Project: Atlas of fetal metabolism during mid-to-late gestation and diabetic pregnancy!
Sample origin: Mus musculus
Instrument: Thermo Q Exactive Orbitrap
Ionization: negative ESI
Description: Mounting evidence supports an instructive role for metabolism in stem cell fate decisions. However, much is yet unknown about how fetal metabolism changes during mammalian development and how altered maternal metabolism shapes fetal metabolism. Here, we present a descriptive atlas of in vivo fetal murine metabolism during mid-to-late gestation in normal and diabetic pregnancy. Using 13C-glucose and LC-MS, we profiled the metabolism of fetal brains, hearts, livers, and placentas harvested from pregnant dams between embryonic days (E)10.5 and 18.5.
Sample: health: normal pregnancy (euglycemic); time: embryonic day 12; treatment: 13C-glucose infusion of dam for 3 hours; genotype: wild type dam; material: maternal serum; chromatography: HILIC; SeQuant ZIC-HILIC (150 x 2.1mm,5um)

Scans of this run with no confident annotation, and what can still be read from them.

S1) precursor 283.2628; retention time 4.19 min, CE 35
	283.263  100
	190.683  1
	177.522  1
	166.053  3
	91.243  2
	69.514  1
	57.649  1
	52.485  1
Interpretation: The ion is C18H35O2-. This scan alone may not settle the call.

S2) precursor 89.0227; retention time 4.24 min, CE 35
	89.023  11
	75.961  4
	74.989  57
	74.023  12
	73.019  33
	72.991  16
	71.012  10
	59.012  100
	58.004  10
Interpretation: Losses from the precursor: H2O to 71.012, CH2O to 59.012.

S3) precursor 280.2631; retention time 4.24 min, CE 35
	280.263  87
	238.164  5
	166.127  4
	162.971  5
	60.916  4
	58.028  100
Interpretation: Tentative composition C18H34NO-. Much of the strong signal is not assigned to this ion.

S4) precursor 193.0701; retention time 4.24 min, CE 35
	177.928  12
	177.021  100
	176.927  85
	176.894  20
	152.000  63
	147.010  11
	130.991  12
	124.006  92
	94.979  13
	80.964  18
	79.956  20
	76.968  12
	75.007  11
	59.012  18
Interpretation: The ion is C7H13O6-. This scan alone may not settle the call. Much of the strong signal is not assigned to this ion.

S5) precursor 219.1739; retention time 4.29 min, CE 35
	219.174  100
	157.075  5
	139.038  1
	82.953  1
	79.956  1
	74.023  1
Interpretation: Tentative composition C15H23O-. This scan alone may not settle the call.

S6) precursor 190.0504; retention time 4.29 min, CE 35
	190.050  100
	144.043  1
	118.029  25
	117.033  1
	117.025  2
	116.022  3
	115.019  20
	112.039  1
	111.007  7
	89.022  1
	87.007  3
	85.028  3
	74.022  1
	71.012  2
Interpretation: C10H8NO3-; most likely C10H9NO3 as [M-H]-. No structure assigned. Confidence 0.70.
Fragment ions: 190.050 C10H8NO3- (precursor); 118.029 C7H4NO- (loss of C3H4O2)

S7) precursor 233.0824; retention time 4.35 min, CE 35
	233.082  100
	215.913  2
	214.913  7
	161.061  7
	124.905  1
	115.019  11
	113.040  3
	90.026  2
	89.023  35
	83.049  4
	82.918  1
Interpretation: C13H13O4-; most likely C13H14O4 as [M-H]-. No structure assigned.

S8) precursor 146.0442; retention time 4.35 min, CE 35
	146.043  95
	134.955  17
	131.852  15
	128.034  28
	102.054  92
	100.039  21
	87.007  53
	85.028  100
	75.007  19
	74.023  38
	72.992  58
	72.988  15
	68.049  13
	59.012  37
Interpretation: Tentative composition C5H8NO4-. This scan alone may not settle the call.

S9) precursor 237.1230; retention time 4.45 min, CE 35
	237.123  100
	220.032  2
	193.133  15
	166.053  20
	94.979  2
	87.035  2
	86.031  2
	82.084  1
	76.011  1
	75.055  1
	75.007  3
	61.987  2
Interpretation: Tentative composition C12H17N2O3-. This scan alone may not settle the call.

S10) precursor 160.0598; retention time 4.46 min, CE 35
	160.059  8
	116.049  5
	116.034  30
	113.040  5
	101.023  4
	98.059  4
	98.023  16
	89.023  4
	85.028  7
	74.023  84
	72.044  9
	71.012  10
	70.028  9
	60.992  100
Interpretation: The ion is C6H10NO4-. Much of the strong signal is not assigned to this ion.

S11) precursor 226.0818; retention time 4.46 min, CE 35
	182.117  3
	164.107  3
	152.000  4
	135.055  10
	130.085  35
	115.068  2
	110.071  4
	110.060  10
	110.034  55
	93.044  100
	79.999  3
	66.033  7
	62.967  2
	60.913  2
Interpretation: Likely Deoxycytidine, N=c1ccn(C2CC(O)C(CO)O2)c(O)n1 (C9H13N3O4, [M-H]-). Class: Pyrimidine nucleosides. Confidence 0.81.
Chance of each structure for C9H13N3O4 [M-H]-: Deoxycytidine, N=c1ccn(C2CC(O)C(CO)O2)c(O)n1: 81%; not listed: 19%

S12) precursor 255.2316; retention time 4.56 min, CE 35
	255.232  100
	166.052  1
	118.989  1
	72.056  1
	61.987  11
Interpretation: Tentative composition C16H31O2-.

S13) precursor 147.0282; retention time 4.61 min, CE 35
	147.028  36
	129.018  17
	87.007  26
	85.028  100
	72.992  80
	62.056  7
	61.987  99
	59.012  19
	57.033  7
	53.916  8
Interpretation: The ion is C5H7O5-. This scan alone may not settle the call. Much of the strong signal is not assigned to this ion.

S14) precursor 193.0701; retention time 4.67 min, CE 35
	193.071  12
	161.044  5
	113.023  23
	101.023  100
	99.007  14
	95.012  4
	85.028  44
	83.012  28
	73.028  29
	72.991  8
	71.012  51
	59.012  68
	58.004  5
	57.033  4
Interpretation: Tentative composition C7H13O6-. This spectrum alone may not be enough to confirm it. Much of the strong signal is not assigned to this ion.

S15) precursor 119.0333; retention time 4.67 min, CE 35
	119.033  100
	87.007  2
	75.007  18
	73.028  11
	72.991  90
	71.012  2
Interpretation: Losses from the precursor: CH2O2 to 73.028, C2H6O to 72.991.

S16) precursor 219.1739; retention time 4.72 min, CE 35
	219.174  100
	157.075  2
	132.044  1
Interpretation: Tentative composition C15H23O-. This scan alone may not settle the call.

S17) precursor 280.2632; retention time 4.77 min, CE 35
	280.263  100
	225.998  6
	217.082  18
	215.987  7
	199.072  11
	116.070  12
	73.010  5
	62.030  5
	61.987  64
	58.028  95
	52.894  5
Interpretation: Tentative composition C18H34NO-. This scan alone may not settle the call. Much of the strong signal is not assigned to this ion.

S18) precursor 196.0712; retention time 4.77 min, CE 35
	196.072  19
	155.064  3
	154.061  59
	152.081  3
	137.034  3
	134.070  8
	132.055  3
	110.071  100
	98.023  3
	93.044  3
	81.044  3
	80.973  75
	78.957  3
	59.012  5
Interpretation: [M-H]- of C8H11N3O3; best candidate, uncertain: N-Acetylhistidine, CC(=O)NC(Cc1cnc[nH]1)C(=O)O. Much of the strong signal is not assigned to this ion.

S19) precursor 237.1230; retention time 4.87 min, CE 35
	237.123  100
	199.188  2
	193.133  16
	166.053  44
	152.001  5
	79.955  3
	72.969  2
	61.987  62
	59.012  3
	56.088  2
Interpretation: Tentative composition C12H17N2O3-. This scan alone may not settle the call.

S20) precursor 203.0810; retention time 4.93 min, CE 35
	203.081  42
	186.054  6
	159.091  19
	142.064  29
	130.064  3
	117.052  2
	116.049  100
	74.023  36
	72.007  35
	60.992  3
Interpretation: Tentative composition C11H11N2O2-. This spectrum alone may not be enough to confirm it. Much of the strong signal is not assigned to this ion.

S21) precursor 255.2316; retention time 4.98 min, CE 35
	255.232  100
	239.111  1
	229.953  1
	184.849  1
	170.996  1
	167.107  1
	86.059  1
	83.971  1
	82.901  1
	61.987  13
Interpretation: Tentative composition C16H31O2-.

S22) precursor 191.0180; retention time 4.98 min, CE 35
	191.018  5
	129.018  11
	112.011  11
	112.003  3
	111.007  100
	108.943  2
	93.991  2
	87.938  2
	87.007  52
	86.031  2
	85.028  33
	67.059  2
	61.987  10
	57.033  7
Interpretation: The ion is C6H7O7-. This scan alone may not settle the call. Much of the strong signal is not assigned to this ion.

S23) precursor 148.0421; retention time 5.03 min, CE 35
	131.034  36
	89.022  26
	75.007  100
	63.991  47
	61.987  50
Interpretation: The ion is C5H10NO2S-. This scan alone may not settle the call. Much of the strong signal is not assigned to this ion.

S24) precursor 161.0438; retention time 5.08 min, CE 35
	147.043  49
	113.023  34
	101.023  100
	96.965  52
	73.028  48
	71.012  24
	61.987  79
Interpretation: Tentative composition C6H9O5-. This scan alone may not settle the call. Much of the strong signal is not assigned to this ion.

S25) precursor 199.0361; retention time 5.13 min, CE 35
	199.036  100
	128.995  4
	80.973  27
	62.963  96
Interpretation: Tentative composition C5H12O6P-. Much of the strong signal is not assigned to this ion.

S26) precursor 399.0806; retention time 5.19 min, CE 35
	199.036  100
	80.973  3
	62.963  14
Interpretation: The ion at 199.036 would be the monomer if this is a proton-bound dimer. Ranked ion formulas (unconfirmed): C12H20N2O11P-, score 0.11.

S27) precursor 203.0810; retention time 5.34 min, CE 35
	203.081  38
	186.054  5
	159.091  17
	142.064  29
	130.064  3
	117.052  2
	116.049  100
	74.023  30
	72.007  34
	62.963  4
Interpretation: Tentative composition C11H11N2O2-. This spectrum alone may not be enough to confirm it. Much of the strong signal is not assigned to this ion.

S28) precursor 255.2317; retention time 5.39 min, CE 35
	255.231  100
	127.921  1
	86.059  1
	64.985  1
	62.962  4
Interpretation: Tentative composition C16H31O2-.

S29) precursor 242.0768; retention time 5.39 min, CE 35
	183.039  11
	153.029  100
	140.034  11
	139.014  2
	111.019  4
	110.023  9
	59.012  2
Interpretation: The ion is C9H12N3O5-. Much of the strong signal is not assigned to this ion.
